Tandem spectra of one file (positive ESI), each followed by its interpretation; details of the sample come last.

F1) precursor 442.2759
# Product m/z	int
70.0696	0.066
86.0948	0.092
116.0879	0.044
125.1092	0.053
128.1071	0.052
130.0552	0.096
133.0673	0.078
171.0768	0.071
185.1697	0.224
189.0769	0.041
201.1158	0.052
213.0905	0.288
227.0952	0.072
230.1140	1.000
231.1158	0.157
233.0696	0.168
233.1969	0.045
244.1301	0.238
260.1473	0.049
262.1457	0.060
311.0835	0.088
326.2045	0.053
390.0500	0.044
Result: Ion formula probably C25H36N3O4+. The call may need more than this one scan. Estimated probability 0.67. RT 83 s.

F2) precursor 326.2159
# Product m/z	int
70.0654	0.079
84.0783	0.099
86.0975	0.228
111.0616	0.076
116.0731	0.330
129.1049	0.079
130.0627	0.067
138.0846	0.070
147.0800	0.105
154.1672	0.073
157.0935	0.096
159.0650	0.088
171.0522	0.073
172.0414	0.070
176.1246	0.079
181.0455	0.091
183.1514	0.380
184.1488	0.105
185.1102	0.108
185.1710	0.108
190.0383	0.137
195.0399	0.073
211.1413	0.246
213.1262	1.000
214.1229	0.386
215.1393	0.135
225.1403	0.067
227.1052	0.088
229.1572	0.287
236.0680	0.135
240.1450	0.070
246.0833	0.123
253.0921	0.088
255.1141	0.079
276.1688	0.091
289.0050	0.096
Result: Ion formula probably C21H28NO2+. This scan alone may not settle the call. Estimated probability 0.74. RT 113 s.

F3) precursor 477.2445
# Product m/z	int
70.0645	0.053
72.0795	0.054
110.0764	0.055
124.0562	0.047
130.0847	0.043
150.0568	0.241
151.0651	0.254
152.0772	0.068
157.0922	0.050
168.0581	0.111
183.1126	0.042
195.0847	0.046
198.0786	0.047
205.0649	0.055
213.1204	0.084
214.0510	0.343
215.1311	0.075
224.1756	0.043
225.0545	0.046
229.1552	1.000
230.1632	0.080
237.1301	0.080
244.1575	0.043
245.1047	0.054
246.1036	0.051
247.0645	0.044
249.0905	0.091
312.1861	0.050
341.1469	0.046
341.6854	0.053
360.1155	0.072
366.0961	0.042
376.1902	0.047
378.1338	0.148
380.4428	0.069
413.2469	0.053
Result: Ion formula probably C20H37N4O7S+. This scan alone may not settle the call. Estimated probability 0.68. RT 115 s.

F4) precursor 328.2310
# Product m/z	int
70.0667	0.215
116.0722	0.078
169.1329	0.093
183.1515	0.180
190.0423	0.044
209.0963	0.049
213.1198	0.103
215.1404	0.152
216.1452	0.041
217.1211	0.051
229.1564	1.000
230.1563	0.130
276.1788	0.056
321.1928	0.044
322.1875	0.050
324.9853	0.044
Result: Ion formula probably C14H34NO7+. The call may need more than this one scan. Some main peaks are unassigned, so the spectrum may be mixed. RT 125 s.

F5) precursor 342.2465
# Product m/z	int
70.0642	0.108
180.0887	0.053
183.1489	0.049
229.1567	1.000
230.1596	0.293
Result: Ion formula probably C22H32NO2+. This scan alone may not settle the call. Estimated probability 0.62. RT 138 s.

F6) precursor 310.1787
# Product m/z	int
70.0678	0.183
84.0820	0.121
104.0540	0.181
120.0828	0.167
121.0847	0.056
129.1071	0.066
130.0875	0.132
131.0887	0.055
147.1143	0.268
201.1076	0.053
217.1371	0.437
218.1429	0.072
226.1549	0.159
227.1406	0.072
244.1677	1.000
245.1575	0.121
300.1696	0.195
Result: Ion formula probably C15H24N3O4+. The call may need more than this one scan. Estimated probability 0.72. RT 140 s.
Candidates for C15H23N3O4 [M+H]+, with the chance of each: Pro-Pro-Pro, O=C(O)C1CCCN1C(=O)C1CCCN1C(=O)C1CCCN1 (0.41) | something else (0.59)

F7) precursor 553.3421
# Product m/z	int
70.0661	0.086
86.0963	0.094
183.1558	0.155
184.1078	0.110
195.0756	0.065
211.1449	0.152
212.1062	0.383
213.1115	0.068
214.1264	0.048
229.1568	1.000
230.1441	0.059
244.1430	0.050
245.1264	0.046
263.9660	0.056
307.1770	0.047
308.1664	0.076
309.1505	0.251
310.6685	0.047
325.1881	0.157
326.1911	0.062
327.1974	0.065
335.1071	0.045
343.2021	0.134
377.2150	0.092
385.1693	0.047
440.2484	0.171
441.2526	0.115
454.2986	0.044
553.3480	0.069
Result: Ion formula probably C26H45N6O7+. This scan alone may not settle the call. Estimated probability 0.64. RT 141 s.
Candidates for C26H44N6O7 [M+H]+, with the chance of each: CC(C)CC(N)C(=O)N1CCCC1C(=O)NC(C(=O)N1CCCC1C(=O)NC(CCC(N)=O)C(=O)O)C(C)C (0.26) | CCC(C)C(N)C(=O)N1CCCC1C(=O)NC(C(=O)N1CCCC1C(=O)NC(CCC(N)=O)C(=O)O)C(C)C (in silico) (0.03) | something else (0.71)

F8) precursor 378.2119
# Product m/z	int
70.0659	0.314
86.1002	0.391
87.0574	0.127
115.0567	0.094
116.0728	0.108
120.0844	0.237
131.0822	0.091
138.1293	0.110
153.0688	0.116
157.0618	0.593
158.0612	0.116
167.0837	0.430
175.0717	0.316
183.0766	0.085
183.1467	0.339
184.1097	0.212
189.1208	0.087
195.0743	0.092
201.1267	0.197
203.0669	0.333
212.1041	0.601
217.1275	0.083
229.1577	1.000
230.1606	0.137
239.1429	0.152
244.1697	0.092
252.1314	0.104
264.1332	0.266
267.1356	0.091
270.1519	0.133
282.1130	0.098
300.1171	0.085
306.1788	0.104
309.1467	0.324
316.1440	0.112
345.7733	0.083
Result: Ion formula probably C17H32NO8+. The call may need more than this one scan. Estimated probability 0.59. RT 150 s.

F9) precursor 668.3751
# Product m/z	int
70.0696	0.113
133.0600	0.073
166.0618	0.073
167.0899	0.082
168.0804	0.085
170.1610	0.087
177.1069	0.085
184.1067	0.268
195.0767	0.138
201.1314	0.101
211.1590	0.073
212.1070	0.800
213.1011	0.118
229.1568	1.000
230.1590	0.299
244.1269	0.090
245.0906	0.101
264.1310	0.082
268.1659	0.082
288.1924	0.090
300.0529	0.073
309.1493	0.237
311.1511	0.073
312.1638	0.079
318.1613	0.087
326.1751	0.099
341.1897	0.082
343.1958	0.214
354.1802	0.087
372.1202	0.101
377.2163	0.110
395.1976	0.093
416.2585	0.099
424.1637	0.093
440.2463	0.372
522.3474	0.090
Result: Ion formula probably C29H50N9O9+. This scan alone may not settle the call. Estimated probability 0.67. RT 151 s.

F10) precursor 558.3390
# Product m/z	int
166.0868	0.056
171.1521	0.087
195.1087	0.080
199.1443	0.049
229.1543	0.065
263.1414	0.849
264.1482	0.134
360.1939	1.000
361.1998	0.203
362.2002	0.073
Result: Ion formula probably C28H44N7O5+. This ion alone may not settle the call. Estimated probability 0.80. RT 163 s.

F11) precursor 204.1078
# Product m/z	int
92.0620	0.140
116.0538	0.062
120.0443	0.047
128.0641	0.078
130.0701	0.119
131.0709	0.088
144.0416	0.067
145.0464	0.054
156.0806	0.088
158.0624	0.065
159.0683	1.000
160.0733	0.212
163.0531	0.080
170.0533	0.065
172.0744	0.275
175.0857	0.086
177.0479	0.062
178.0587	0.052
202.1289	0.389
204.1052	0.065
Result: Probably not a sample metabolite as such: calcium adduct ion, CaC11H18N+. This scan alone may not settle the call. Estimated probability 0.55. RT 164 s.

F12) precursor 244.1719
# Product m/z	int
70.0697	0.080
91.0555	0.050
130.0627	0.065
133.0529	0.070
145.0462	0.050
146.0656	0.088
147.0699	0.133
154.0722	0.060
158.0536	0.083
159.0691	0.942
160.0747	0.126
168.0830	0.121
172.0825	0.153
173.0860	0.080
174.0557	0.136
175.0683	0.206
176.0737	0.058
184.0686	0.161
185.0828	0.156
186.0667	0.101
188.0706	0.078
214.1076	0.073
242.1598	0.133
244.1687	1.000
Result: Ion formula probably C16H22NO+. RT 213 s.

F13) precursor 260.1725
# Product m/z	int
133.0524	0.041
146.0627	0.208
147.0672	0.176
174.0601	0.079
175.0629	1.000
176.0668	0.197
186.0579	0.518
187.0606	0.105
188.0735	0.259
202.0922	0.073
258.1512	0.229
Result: Probably not a sample metabolite as such: calcium adduct ion, CaC15H26N+. This scan alone may not settle the call. Estimated probability 0.70. RT 257 s.

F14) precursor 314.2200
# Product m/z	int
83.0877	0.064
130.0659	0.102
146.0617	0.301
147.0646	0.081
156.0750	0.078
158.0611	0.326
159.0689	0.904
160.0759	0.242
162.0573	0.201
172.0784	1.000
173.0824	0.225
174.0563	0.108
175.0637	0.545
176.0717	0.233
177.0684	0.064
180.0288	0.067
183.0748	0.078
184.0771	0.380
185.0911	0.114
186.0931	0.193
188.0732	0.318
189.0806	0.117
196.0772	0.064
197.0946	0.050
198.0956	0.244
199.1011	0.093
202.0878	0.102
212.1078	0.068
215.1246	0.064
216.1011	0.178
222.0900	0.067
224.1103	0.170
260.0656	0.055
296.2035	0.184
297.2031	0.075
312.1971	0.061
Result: Probably not a sample metabolite as such: calcium adduct ion, CaC17H33NNa+. Estimated probability 0.66. RT 273 s.

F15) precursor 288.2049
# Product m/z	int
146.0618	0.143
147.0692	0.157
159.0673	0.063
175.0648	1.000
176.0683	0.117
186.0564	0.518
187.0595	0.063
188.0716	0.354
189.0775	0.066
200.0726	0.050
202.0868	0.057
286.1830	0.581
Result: Probably not a sample metabolite as such: calcium adduct ion, CaC17H30N+. Estimated probability 0.56. RT 280 s.

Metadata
Organism or sample type: Pseudomonas aeruginosa
Instrument: microTOF LC
Preparation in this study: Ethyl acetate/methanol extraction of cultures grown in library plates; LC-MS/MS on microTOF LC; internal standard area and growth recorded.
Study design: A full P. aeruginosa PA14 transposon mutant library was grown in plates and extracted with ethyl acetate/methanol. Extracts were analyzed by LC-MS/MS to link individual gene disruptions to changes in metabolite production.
Extract: ethyl acetate/methanol
Genotype: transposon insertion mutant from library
Strain: PA14
Dataset: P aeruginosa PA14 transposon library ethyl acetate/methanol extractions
